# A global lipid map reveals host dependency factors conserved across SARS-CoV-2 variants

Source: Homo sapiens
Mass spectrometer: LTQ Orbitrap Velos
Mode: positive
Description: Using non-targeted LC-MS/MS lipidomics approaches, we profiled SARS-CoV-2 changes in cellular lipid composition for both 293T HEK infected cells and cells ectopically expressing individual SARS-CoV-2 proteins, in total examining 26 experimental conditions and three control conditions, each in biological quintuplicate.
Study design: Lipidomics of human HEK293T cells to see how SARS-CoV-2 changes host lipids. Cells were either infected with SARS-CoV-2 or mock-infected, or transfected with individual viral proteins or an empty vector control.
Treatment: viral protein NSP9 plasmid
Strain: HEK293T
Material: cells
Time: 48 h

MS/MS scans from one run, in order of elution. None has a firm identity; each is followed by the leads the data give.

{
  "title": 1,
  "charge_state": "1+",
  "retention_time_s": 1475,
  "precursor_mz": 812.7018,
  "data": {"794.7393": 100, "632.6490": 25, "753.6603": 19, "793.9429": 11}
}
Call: Composition C48H94NO8+; not identified further. A better scan would help confirm this. Some main peaks are unassigned, so the spectrum may be mixed.

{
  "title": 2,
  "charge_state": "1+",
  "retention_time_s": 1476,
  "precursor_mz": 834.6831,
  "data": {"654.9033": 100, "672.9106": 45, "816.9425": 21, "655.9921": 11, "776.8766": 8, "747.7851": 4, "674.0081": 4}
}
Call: Composition C48H93NNaO8+; not identified further. This ion alone may not settle the call.

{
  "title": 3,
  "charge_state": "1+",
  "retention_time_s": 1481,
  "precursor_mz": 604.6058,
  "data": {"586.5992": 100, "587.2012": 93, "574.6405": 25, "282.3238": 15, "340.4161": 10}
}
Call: Composition C40H78NO2+; not identified further. A better scan would help confirm this. Some main peaks are unassigned, so the spectrum may be mixed.

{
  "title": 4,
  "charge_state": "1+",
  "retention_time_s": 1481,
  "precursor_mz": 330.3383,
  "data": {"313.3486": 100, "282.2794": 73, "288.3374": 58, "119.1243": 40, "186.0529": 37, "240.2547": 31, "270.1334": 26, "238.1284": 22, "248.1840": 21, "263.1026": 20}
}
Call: Composition C20H44NO2+; not identified further. Some main peaks are unassigned, so the spectrum may be mixed.

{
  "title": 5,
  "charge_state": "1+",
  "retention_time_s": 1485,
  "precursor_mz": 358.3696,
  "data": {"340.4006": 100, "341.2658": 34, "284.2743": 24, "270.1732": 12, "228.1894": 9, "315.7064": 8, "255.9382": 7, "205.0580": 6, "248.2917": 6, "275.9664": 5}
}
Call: Tentative composition C22H48NO2+. Some main peaks are unassigned, so the spectrum may be mixed.

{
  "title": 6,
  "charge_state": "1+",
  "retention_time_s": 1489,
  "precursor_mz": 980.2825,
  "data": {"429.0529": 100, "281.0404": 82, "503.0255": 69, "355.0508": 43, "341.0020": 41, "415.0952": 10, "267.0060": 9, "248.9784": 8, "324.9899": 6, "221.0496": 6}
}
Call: Likely siloxane background ion. A better scan would help confirm this.

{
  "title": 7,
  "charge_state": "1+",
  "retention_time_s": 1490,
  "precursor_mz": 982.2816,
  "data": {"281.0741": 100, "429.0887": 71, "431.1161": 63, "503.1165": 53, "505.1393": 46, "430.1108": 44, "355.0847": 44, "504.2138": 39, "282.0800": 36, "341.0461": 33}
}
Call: Likely siloxane background ion. A better scan would help confirm this.

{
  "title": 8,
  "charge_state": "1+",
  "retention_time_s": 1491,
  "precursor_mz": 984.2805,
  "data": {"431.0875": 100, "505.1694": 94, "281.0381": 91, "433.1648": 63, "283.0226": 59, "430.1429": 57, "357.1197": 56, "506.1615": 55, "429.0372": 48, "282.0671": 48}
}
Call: Likely siloxane background ion. A better scan would help confirm this.
